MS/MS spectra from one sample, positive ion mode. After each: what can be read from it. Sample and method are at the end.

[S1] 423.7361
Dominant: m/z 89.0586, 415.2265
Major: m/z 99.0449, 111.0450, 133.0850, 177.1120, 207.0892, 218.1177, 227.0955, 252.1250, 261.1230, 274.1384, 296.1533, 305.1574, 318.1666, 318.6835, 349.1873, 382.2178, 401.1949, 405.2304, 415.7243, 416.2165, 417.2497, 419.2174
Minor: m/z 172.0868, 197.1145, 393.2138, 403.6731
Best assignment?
Small ions: 111.0450 C6H7O2+, 99.0449 C5H7O2+, 89.0586 C4H9O2+. Possible markers: 89.0586 (polyethylene glycol unit). No formula scored well. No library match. Observed at 3.2 min.

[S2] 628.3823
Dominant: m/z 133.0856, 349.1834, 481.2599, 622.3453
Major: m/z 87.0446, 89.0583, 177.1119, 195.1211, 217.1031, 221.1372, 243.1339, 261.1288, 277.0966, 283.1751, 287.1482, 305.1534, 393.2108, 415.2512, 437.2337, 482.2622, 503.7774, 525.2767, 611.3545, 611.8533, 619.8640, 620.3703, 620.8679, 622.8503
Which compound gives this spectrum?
Precursor loses NH3 to 611.3545. Small ions: 89.0583 C4H9O2+, 87.0446 C4H7O2+. Possible markers: 89.0583 (polyethylene glycol unit). No formula scored well. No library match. Observed at 3.5 min.

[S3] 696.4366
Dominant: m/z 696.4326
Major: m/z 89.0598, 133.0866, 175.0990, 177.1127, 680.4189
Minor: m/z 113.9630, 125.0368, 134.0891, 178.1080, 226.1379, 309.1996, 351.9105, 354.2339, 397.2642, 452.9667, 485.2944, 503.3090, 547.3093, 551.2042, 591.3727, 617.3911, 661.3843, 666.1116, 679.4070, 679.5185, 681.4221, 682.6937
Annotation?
Tentative composition C30H66NO16+. Observed at 3.2 min.

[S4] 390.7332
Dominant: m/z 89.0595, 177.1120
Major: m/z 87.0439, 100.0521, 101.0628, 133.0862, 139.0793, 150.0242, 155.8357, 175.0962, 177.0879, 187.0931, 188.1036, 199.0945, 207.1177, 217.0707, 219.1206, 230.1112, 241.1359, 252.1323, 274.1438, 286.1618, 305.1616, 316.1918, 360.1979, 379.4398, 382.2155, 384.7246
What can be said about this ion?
Small ions: 89.0595 C4H9O2+, 87.0439 C4H7O2+. Possible markers: 89.0595 (polyethylene glycol unit). No formula scored well. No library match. Observed at 3.2 min.

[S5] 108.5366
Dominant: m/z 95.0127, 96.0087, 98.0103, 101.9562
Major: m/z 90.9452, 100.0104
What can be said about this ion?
No formula scored well. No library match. Observed at 4.1 min.

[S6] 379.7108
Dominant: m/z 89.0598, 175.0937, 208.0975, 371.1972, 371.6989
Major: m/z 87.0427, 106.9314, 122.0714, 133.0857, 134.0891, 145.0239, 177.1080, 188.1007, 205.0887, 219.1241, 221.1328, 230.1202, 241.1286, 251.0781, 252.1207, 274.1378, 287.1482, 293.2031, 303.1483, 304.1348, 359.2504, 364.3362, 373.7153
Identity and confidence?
Small ions: 89.0598 C4H9O2+, 87.0427 C4H7O2+. Possible markers: 89.0598 (polyethylene glycol unit). No formula scored well. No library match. Observed at 3.2 min.

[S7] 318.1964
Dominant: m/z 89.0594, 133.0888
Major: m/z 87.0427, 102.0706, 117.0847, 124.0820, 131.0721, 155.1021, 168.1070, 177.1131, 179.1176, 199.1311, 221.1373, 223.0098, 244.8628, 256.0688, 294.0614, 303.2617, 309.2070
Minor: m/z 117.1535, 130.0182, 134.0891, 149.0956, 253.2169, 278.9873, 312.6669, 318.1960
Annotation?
Small ions: 89.0594 C4H9O2+, 87.0427 C4H7O2+. Possible markers: 89.0594 (polyethylene glycol unit). No formula scored well. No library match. Observed at 3.1 min.

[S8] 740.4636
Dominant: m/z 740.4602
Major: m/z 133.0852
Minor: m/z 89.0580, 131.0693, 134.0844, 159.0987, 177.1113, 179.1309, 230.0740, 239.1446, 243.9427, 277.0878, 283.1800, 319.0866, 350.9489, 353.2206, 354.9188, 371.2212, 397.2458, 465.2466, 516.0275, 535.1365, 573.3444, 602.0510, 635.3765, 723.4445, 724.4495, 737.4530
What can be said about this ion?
Tentative composition C32H70NO17+. Observed at 3.2 min.

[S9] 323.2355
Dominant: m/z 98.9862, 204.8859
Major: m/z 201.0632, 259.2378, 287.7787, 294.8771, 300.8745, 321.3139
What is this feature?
Tentative composition C16H36O4P+. Some main peaks are unassigned, so the spectrum may be mixed. Observed at 4.0 min.

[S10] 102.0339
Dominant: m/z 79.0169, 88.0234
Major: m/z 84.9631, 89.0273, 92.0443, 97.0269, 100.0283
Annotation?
Tentative composition C7H4N+. Another ion of the same compound would help confirm this. Some main peaks are unassigned, so the spectrum may be mixed. Observed at 3.8 min.

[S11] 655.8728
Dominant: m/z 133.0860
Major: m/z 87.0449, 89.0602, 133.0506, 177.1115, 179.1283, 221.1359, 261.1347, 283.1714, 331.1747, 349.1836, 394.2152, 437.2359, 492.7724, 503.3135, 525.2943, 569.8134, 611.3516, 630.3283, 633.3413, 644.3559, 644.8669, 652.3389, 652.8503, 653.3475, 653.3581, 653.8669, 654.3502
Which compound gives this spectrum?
Small ions: 89.0602 C4H9O2+, 87.0449 C4H7O2+. Possible markers: 89.0602 (polyethylene glycol unit). No formula scored well. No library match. Observed at 3.5 min.

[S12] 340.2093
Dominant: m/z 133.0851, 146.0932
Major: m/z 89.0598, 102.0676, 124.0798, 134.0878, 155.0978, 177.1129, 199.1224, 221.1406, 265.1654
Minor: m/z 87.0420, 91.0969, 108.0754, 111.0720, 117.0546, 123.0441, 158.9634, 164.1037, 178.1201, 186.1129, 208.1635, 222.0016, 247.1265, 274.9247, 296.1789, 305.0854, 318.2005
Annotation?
Small ions: 117.0546 C5H9O3+, 89.0598 C4H9O2+. Possible markers: 89.0598 (polyethylene glycol unit). No formula scored well. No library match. Observed at 3.2 min.

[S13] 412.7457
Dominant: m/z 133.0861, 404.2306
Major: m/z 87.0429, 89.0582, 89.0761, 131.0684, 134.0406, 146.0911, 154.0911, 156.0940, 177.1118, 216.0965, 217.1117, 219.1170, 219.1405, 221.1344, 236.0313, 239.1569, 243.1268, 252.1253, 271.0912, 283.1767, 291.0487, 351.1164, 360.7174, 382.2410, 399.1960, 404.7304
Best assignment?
Small ions: 146.0911 C5H12N3O2+, 89.0582 C4H9O2+, 87.0429 C4H7O2+. Possible markers: 89.0582 (polyethylene glycol unit). No formula scored well. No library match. Observed at 3.3 min.

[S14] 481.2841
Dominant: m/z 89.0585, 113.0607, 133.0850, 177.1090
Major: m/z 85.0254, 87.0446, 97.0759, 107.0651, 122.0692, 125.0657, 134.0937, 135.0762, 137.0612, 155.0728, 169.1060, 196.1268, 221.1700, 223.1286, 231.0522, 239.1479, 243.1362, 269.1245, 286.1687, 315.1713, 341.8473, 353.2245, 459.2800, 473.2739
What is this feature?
Small ions: 113.0607 C6H9O2+, 97.0759 C5H9N2+, 89.0585 C4H9O2+, 87.0446 C4H7O2+. Possible markers: 89.0585 (polyethylene glycol unit). No formula scored well. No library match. Observed at 3.6 min.

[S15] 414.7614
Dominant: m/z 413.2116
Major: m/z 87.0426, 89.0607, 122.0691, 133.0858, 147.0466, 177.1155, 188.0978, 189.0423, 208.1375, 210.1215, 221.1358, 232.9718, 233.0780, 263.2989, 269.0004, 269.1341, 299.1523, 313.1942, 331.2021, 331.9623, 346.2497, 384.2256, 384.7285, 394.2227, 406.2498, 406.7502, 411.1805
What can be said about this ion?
Small ions: 89.0607 C4H9O2+, 87.0426 C4H7O2+. Possible markers: 89.0607 (polyethylene glycol unit). No formula scored well. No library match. Observed at 3.3 min.

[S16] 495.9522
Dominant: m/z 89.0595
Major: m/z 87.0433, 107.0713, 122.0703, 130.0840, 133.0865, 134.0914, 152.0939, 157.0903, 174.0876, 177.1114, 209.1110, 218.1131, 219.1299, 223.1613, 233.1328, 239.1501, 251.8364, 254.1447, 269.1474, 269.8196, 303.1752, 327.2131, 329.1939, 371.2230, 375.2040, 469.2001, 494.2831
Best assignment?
Small ions: 89.0595 C4H9O2+, 87.0433 C4H7O2+. Possible markers: 89.0595 (polyethylene glycol unit). No formula scored well. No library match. Observed at 3.6 min.

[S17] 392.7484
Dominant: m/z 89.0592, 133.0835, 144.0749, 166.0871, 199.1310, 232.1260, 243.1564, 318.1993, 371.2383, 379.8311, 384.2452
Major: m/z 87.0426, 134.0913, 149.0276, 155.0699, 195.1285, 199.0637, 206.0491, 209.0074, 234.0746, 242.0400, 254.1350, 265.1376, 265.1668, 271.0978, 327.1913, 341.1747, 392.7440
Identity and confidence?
Small ions: 89.0592 C4H9O2+, 87.0426 C4H7O2+. Possible markers: 89.0592 (polyethylene glycol unit). No formula scored well. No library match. Observed at 3.3 min.

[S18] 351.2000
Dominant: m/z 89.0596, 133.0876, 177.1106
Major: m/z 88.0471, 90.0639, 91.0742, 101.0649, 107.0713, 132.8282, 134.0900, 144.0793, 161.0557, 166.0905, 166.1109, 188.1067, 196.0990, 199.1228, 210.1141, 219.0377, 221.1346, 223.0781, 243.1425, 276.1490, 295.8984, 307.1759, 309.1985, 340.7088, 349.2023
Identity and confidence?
Small ions: 91.0742 C4H11O2+, 89.0596 C4H9O2+. Possible markers: 89.0596 (polyethylene glycol unit). No formula scored well. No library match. Observed at 3.2 min.

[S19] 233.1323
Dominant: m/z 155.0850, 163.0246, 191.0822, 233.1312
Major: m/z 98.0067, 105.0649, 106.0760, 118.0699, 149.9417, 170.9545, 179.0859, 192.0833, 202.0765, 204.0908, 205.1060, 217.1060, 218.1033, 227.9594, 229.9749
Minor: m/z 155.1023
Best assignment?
Tentative composition C18H17+. May be an in-source fragment. Some main peaks are unassigned, so the spectrum may be mixed. Observed at 4.2 min.

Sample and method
Source given for the study: Homo sapiens
Mass spectrometer: maXis
This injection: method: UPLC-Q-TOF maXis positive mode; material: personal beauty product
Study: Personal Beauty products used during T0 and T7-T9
